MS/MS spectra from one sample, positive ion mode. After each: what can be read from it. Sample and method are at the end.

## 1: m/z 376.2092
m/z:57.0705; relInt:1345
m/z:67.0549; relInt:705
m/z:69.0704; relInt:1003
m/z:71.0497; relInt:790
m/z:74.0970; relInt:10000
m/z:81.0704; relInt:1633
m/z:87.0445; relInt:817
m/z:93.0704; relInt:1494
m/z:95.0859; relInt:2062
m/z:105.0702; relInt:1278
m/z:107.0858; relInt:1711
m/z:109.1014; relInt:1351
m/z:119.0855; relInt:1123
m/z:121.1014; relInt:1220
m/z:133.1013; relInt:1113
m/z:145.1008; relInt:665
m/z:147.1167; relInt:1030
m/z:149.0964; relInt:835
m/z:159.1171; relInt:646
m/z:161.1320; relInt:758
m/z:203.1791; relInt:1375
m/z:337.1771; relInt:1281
Small ions: 149.0964 C10H13O+, 119.0855 C9H11+, 109.1014 C8H13+, 107.0858 C8H11+, 105.0702 C8H9+, 95.0859 C7H11+, 93.0704 C7H9+, 87.0445 C4H7O2+, 81.0704 C6H9+, 74.0970 C4H12N+, 71.0497 C4H7O+, 69.0704 C5H9+. Elutes at 549 s.

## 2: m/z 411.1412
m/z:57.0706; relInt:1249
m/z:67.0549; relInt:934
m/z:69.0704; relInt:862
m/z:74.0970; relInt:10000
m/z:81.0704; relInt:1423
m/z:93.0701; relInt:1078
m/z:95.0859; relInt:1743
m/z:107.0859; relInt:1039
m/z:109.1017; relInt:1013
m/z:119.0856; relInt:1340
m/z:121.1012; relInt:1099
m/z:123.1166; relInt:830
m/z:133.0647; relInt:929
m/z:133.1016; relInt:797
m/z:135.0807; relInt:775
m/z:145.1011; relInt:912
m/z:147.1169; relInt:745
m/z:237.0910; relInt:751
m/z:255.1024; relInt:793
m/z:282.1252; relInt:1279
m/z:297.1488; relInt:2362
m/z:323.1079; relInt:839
Small ions: 135.0807 C9H11O+, 123.1166 C9H15+, 119.0856 C9H11+, 109.1017 C8H13+, 107.0859 C8H11+, 95.0859 C7H11+, 93.0701 C7H9+, 81.0704 C6H9+, 74.0970 C4H12N+, 69.0704 C5H9+. Elutes at 544 s.

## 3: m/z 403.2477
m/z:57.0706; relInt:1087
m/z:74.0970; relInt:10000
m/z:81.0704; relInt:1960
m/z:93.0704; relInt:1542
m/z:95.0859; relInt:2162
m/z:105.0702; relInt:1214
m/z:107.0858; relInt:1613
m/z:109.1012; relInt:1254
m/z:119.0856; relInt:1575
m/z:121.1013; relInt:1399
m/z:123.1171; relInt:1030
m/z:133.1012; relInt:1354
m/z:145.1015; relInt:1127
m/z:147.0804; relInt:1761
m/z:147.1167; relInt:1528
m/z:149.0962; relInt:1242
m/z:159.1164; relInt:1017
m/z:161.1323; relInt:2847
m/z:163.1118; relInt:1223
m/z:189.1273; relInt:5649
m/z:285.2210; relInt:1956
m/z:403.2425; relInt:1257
The ion is C24H35O5+. Class: Prenol lipids. Estimated probability 0.97. Elutes at 544 s.
Peak formulas, by exact mass: 57.0706 C4H9+; 81.0704 C6H9+; 93.0704 C7H9+; 95.0859 C7H11+; 105.0702 C8H9+; 107.0858 C8H11+; 109.1012 C8H13+; 119.0856 C9H11+; 123.1171 C9H15+; 147.0804 C10H11O+; 149.0962 C10H13O+; 161.1323 C12H17+; 163.1118 C11H15O+; 189.1273 C13H17O+; 285.2210 C20H29O+

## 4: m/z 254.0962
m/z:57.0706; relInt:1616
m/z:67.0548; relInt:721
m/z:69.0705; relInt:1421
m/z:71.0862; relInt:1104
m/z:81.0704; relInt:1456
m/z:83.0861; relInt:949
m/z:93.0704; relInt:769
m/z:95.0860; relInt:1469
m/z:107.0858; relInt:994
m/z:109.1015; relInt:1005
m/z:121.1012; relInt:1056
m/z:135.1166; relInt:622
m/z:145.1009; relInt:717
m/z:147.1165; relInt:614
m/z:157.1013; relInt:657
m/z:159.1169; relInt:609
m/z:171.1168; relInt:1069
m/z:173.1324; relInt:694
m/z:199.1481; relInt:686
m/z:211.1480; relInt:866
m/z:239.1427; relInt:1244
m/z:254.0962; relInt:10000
Small ions: 171.1168 C13H15+, 157.1013 C12H13+, 135.1166 C10H15+, 109.1015 C8H13+, 107.0858 C8H11+, 95.0860 C7H11+, 93.0704 C7H9+, 83.0861 C6H11+, 81.0704 C6H9+, 69.0705 C5H9+, 67.0548 C5H7+. Elutes at 535 s.

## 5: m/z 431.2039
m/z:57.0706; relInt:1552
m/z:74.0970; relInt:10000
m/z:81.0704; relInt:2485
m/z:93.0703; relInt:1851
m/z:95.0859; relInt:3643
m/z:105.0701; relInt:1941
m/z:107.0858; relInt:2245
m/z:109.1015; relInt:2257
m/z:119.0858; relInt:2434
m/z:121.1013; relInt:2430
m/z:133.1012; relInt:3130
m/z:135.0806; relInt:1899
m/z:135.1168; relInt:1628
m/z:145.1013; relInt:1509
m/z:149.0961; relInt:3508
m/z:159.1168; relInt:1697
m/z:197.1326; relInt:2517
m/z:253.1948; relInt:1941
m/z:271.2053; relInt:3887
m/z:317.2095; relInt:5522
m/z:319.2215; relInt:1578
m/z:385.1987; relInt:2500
Likely formula C22H32O7 ([M+Na]+, ion C22H32NaO7+). A better scan would help confirm this. Estimated probability 0.87. Elutes at 551 s.
Peak formulas, by exact mass: 57.0706 C4H9+; 81.0704 C6H9+; 93.0703 C7H9+; 95.0859 C7H11+; 105.0701 C8H9+; 107.0858 C8H11+; 109.1015 C8H13+; 119.0858 C9H11+; 135.0806 C9H11O+; 135.1168 C10H15+; 149.0961 C10H13O+; 197.1326 C15H17+; 253.1948 C19H25+; 271.2053 C19H27O+; 317.2095 C18H30NaO3+; 385.1987 C21H30NaO5+ (CH2O2 lost)

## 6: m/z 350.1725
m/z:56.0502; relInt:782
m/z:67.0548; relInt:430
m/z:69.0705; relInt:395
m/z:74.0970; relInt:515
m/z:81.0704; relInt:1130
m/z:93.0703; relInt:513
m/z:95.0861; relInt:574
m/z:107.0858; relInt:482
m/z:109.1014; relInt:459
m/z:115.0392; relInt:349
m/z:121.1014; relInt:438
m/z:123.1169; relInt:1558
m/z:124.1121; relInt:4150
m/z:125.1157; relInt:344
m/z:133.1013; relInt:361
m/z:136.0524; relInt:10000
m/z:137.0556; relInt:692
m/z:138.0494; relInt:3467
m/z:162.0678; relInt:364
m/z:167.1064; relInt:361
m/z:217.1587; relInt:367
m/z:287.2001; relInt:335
Small ions: 124.1121 C8H14N+, 123.1169 C9H15+, 95.0861 C7H11+, 93.0703 C7H9+, 81.0704 C6H9+, 74.0970 C4H12N+. Elutes at 540 s.

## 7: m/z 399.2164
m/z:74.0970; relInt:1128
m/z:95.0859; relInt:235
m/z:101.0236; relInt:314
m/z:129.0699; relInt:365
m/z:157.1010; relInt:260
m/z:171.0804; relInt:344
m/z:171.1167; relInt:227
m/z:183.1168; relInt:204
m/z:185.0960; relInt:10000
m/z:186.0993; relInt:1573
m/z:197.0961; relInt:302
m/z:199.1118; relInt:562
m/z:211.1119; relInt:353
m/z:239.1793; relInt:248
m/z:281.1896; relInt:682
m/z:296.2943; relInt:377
Likely formula C24H30O5 ([M+H]+, ion C24H31O5+). Estimated probability 0.73. Elutes at 534 s.
Chance of each structure: C=C(C)c1ccc2c(c1)C(=O)CC1C(C)(COC(=O)CCC(=O)O)CCCC21C as [M+H]+ (in silico) (0.11); Abiesadine r, CC(C)(O)c1ccc2c(c1)C(=O)CC1C(C)(COC(=O)CCC(=O)O)CCCC21C as [M+H-H2O]+ (0.10); CC(=O)c1ccc2c(c1)C=CC1C(C)(CCOC(=O)CCC(=O)O)CCCC21C as [M+H]+ (in silico) (0.03); none of these (0.76)
Peak formulas, by exact mass: 185.0960 C13H13O+; 199.1118 C14H15O+; 281.1896 C20H25O+

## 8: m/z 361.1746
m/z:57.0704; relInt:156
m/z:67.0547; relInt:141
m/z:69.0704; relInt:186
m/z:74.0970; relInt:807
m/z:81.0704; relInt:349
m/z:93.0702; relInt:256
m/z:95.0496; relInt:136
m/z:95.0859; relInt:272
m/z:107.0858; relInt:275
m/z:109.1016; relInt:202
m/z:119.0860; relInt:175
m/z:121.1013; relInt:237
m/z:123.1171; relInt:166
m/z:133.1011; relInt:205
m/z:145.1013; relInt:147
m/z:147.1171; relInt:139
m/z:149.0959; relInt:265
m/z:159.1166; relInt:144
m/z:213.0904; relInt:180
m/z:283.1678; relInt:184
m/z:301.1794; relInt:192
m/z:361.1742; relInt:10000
Small ions: 149.0959 C10H13O+, 123.1171 C9H15+, 119.0860 C9H11+, 109.1016 C8H13+, 107.0858 C8H11+, 95.0859 C7H11+, 95.0496 C6H7O+, 93.0702 C7H9+, 81.0704 C6H9+, 74.0970 C4H12N+, 69.0704 C5H9+, 67.0547 C5H7+, 57.0704 C4H9+. Elutes at 539 s.

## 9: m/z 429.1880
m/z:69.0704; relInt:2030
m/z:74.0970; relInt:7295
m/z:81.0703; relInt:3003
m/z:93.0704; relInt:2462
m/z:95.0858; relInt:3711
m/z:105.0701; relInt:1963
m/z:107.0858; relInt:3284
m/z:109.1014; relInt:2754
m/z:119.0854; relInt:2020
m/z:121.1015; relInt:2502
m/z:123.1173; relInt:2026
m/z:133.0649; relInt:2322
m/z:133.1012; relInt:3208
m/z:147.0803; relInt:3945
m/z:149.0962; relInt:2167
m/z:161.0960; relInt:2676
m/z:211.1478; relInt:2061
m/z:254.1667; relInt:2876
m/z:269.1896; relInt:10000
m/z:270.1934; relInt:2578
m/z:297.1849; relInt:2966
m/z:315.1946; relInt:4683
Likely formula C22H30O7 ([M+Na]+, ion C22H30NaO7+). A better scan would help confirm this. Estimated probability 0.73. Elutes at 539 s.
Peak formulas, by exact mass: 69.0704 C5H9+; 81.0703 C6H9+; 93.0704 C7H9+; 95.0858 C7H11+; 105.0701 C8H9+; 107.0858 C8H11+; 109.1014 C8H13+; 119.0854 C9H11+; 123.1173 C9H15+; 133.0649 C9H9O+; 147.0803 C10H11O+; 149.0962 C10H13O+; 161.0960 C11H13O+; 211.1478 C16H19+; 254.1667 C18H22O+•; 269.1896 C19H25O+; 297.1849 C20H25O2+

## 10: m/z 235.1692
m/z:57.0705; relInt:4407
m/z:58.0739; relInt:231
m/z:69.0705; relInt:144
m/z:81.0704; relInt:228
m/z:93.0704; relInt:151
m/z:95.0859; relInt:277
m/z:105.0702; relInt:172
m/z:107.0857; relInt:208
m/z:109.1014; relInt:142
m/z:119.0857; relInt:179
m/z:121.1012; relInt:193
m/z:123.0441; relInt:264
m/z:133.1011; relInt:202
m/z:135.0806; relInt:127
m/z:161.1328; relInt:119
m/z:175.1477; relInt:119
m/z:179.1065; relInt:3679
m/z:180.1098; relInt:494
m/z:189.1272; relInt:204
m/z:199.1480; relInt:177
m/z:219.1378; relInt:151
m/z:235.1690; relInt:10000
[M+H]+ of C15H22O2, probably 3,5-Ditert-butyl-4-hydroxybenzaldehyde, CC(C)(C)c1cc(C=O)cc(C(C)(C)C)c1O. Estimated probability 0.84. Elutes at 545 s.
Chance of each structure for C15H22O2 [M+H]+: 3,5-Ditert-butyl-4-hydroxybenzaldehyde, CC(C)(C)c1cc(C=O)cc(C(C)(C)C)c1O (0.84); 3,5-Di-tert-butylsalicylaldehyde, CC(C)(C)c1cc(C=O)c(O)c(C(C)(C)C)c1 (0.06); none of these (0.10)
Peak formulas, by exact mass: 57.0705 C4H9+; 81.0704 C6H9+; 95.0859 C7H11+; 107.0857 C8H11+; 119.0857 C9H11+; 123.0441 C7H7O2+; 179.1065 C11H15O2+ (C4H8 lost); 189.1272 C13H17O+ (C2H6O lost); 199.1480 C15H19+ (2 H2O lost); 235.1690 C15H23O2+ precursor

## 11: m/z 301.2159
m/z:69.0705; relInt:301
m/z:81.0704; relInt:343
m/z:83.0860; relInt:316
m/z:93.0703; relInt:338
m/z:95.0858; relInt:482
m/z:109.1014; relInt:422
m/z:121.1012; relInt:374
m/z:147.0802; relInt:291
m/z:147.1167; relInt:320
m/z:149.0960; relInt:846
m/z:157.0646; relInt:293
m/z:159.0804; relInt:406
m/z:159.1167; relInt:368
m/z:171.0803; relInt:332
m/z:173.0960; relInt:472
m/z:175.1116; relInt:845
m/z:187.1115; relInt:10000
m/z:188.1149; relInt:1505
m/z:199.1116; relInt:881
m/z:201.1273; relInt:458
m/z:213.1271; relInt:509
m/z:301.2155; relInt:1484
Likely formula C20H28O2 ([M+H]+, ion C20H29O2+). Estimated probability 0.85. Elutes at 534 s.
Peak formulas, by exact mass: 95.0858 C7H11+; 109.1014 C8H13+; 149.0960 C10H13O+; 159.0804 C11H11O+; 173.0960 C12H13O+; 175.1116 C12H15O+; 187.1115 C13H15O+; 199.1116 C14H15O+; 201.1273 C14H17O+; 213.1271 C15H17O+ (C5H12O lost); 301.2155 C20H29O2+ precursor

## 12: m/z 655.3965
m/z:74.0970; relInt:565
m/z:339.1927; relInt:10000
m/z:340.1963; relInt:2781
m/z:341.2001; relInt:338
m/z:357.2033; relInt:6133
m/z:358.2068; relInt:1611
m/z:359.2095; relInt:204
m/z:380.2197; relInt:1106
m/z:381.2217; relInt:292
Tentative composition C40H56NaO6+. Estimated probability 0.86. Elutes at 539 s.
Peak formulas, by exact mass: 339.1927 C20H28NaO3+; 357.2033 C20H30NaO4+; 380.2197 C21H32O6+•

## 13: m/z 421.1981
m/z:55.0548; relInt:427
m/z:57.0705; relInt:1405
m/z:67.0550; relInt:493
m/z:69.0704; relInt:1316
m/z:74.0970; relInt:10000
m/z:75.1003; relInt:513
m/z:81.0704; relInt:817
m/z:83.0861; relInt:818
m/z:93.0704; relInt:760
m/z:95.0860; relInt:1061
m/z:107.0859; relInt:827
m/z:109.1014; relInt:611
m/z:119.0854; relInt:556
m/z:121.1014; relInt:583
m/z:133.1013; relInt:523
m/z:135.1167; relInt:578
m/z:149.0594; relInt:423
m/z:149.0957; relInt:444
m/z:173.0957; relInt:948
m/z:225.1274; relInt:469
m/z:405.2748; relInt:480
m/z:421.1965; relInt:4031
The ion is C24H30NaO5+. Another ion of the same compound would help confirm this. Some main peaks are unassigned, so the spectrum may be mixed. Elutes at 535 s.

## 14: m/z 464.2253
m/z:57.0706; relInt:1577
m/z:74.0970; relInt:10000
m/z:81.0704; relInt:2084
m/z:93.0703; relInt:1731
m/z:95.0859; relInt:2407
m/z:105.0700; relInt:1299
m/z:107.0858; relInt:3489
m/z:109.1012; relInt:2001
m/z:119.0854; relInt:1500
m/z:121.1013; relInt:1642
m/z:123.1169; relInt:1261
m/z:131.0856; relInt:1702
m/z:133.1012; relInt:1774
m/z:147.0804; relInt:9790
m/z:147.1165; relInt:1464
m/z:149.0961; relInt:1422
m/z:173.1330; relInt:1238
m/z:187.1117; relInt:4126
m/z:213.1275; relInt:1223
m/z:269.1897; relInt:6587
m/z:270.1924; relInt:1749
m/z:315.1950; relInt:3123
Small ions: 173.1330 C13H17+, 149.0961 C10H13O+, 147.0804 C10H11O+, 123.1169 C9H15+, 119.0854 C9H11+, 109.1012 C8H13+, 107.0858 C8H11+, 105.0700 C8H9+, 95.0859 C7H11+, 93.0703 C7H9+, 81.0704 C6H9+, 74.0970 C4H12N+. Candidate ion formulas, none certain: C28H34NO3S+ (score 0.35, explains 88%); C22H35NNaO8+ (score 0.17, explains 88%). Elutes at 537 s.

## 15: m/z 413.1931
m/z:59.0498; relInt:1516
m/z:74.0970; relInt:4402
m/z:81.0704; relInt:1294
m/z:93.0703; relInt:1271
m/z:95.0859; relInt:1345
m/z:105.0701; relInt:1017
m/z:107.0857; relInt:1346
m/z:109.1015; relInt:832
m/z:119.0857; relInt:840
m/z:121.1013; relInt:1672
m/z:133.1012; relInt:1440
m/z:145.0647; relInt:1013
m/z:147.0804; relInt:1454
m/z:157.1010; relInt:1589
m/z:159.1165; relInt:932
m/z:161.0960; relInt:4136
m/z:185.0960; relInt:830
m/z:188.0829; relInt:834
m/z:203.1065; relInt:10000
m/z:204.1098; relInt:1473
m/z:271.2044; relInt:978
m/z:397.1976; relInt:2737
Likely formula C22H30O6 ([M+Na]+, ion C22H30NaO6+). Estimated probability 0.81. Elutes at 541 s.
Peak formulas, by exact mass: 59.0498 C3H7O+; 81.0704 C6H9+; 93.0703 C7H9+; 95.0859 C7H11+; 105.0701 C8H9+; 107.0857 C8H11+; 109.1015 C8H13+; 119.0857 C9H11+; 145.0647 C10H9O+; 147.0804 C10H11O+; 157.1010 C12H13+; 161.0960 C11H13O+; 185.0960 C13H13O+; 203.1065 C13H15O2+

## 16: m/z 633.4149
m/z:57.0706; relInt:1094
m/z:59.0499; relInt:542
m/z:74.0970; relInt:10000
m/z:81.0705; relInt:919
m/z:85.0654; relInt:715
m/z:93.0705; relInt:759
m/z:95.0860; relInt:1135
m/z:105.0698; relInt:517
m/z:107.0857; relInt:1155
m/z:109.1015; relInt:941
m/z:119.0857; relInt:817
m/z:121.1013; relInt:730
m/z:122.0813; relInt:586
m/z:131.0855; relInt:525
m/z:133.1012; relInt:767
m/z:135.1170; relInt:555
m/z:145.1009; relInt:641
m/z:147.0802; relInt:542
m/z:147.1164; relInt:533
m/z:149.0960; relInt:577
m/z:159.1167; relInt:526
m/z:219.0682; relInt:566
Tentative composition C40H57O6+. Some main peaks are unassigned, so the spectrum may be mixed. Elutes at 547 s.

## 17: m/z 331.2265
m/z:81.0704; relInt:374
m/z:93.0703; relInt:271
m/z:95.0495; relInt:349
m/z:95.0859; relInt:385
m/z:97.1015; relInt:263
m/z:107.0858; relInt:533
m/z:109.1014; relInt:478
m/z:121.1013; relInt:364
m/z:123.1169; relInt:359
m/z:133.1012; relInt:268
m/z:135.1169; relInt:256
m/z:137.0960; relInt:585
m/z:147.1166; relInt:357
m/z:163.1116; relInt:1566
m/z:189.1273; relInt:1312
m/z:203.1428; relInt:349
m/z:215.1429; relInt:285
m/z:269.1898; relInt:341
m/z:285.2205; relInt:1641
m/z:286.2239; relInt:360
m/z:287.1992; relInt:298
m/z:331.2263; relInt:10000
Likely formula C21H30O3 ([M+H]+, ion C21H31O3+). Estimated probability 0.98. Elutes at 548 s.
Peak formulas, by exact mass: 81.0704 C6H9+; 93.0703 C7H9+; 95.0495 C6H7O+; 95.0859 C7H11+; 97.1015 C7H13+; 107.0858 C8H11+; 109.1014 C8H13+; 123.1169 C9H15+; 135.1169 C10H15+; 137.0960 C9H13O+; 163.1116 C11H15O+; 189.1273 C13H17O+; 203.1428 C14H19O+; 215.1429 C15H19O+; 269.1898 C19H25O+ (C2H6O2 lost); 331.2263 C21H31O3+ precursor

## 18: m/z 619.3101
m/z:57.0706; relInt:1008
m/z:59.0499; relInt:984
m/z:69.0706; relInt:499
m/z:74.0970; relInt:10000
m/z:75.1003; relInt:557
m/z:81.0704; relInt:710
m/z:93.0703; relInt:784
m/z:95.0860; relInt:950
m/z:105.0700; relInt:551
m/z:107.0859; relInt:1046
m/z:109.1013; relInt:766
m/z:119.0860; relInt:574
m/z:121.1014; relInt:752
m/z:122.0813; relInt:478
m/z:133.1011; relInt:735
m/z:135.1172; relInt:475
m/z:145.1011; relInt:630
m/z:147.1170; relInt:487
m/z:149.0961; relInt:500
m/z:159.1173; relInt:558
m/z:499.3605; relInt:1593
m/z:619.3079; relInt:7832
Small ions: 119.0860 C9H11+, 109.1013 C8H13+, 107.0859 C8H11+, 105.0700 C8H9+, 95.0860 C7H11+, 93.0703 C7H9+, 81.0704 C6H9+. Elutes at 552 s.

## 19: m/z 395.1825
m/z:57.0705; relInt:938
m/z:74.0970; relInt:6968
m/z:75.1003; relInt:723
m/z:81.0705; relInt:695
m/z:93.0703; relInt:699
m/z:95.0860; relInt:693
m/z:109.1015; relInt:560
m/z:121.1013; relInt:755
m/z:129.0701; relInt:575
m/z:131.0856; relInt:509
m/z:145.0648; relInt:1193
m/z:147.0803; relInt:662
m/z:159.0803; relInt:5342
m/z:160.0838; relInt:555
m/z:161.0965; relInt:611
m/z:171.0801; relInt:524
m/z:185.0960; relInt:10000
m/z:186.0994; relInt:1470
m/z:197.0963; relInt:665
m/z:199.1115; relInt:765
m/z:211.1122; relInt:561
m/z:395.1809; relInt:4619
Likely formula C22H28O5 ([M+Na]+, ion C22H28NaO5+). Estimated probability 0.82. Elutes at 541 s.
Peak formulas, by exact mass: 57.0705 C4H9+; 81.0705 C6H9+; 93.0703 C7H9+; 95.0860 C7H11+; 109.1015 C8H13+; 129.0701 C10H9+; 145.0648 C10H9O+; 147.0803 C10H11O+; 159.0803 C11H11O+; 161.0965 C11H13O+; 171.0801 C12H11O+; 185.0960 C13H13O+; 197.0963 C14H13O+; 199.1115 C14H15O+; 211.1122 C15H15O+; 395.1809 C22H28NaO5+ precursor

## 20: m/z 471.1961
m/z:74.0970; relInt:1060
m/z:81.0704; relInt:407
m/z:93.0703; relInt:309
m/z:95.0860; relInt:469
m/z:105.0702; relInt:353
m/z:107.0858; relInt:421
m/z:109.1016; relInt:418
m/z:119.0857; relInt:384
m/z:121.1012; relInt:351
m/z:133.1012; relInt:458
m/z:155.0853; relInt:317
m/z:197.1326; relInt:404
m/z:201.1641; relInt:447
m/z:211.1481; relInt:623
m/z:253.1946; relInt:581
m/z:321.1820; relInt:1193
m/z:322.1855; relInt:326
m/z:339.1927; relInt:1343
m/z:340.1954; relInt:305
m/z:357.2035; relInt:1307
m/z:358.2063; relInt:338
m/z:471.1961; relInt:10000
Small ions: 155.0853 C12H11+, 119.0857 C9H11+, 109.1016 C8H13+, 107.0858 C8H11+, 105.0702 C8H9+, 95.0860 C7H11+, 93.0703 C7H9+, 81.0704 C6H9+, 74.0970 C4H12N+. Elutes at 539 s.

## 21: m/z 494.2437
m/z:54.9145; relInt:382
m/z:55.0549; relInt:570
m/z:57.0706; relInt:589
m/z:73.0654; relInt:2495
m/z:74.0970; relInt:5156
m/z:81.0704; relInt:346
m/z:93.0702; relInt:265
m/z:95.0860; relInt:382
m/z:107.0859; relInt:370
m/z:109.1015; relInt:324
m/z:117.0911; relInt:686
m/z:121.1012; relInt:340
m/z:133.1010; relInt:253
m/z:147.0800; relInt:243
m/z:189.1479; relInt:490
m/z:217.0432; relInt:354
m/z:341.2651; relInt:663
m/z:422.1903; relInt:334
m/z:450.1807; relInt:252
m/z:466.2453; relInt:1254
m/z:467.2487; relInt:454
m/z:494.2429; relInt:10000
Small ions: 117.0911 C6H13O2+, 109.1015 C8H13+, 107.0859 C8H11+, 95.0860 C7H11+, 93.0702 C7H9+, 81.0704 C6H9+, 74.0970 C4H12N+, 73.0654 C4H9O+. Candidate ion formulas, none certain: C31H32N3O3+ (score 0.41, explains 62%). Elutes at 543 s.

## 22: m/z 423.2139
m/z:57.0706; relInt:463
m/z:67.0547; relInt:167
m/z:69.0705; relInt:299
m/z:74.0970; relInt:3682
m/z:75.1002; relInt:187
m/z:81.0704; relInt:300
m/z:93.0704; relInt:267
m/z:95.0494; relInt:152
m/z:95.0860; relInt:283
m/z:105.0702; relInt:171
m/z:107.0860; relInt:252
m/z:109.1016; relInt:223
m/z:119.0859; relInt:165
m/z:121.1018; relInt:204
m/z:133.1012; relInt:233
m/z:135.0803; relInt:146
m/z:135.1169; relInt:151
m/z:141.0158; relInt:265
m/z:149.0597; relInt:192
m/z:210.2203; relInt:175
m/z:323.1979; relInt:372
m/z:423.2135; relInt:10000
Tentative composition C24H32NaO5+. Another ion of the same compound would help confirm this. Elutes at 542 s.

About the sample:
Source given for the study: environmental samples
MS platform: Q Exactive HF
Preparation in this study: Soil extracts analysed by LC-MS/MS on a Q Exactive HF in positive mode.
Setting: forest
Method: positive mode LC-MS/MS, Q Exactive HF
Material: forest soil
Dataset: Tuebingen Forest Soil Meta-Metabolome
